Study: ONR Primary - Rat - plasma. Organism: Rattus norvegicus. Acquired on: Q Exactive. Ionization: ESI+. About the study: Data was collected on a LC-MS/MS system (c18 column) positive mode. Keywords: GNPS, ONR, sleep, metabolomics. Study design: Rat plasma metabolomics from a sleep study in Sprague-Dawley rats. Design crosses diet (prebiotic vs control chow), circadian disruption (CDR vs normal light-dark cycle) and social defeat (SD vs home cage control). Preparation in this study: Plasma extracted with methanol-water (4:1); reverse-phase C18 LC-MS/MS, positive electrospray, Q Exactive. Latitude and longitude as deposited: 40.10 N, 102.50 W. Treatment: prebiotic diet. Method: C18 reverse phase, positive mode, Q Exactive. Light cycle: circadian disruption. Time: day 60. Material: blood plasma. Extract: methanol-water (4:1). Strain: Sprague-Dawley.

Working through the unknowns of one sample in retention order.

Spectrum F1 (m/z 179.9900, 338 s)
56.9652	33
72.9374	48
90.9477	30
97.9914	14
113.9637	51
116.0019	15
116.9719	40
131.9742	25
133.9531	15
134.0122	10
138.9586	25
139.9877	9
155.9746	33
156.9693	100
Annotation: Likely inorganic or metal-containing ion.

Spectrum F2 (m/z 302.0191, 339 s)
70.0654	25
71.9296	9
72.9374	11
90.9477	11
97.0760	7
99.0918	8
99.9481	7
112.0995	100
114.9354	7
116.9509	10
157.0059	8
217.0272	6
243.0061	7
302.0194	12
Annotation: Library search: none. No formula scored well.

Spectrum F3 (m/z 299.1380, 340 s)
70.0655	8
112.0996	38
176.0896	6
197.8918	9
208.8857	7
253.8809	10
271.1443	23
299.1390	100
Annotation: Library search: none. Ranked ion formulas (unconfirmed): C17H19N2O3+ 0.21. Mass differences fit CO to 271.1443.

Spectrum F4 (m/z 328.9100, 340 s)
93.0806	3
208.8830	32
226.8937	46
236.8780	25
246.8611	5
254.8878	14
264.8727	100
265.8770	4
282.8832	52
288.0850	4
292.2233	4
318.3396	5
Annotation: Likely inorganic or metal-containing ion.

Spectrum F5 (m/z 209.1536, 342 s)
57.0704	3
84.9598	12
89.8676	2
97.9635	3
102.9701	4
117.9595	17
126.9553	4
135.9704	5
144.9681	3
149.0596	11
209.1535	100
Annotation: Likely inorganic or metal-containing ion. A better scan would help confirm this.

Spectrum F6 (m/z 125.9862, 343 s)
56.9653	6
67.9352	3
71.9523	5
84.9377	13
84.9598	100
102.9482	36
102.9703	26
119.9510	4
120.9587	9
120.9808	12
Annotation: Likely inorganic or metal-containing ion.

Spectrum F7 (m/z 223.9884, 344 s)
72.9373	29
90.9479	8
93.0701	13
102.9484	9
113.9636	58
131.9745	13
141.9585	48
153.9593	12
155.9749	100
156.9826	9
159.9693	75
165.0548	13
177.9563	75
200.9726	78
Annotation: Likely inorganic or metal-containing ion.

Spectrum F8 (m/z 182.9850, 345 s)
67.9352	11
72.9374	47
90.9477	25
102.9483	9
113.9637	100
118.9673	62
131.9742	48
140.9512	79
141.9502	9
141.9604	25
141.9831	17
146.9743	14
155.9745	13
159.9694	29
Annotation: Likely inorganic or metal-containing ion.
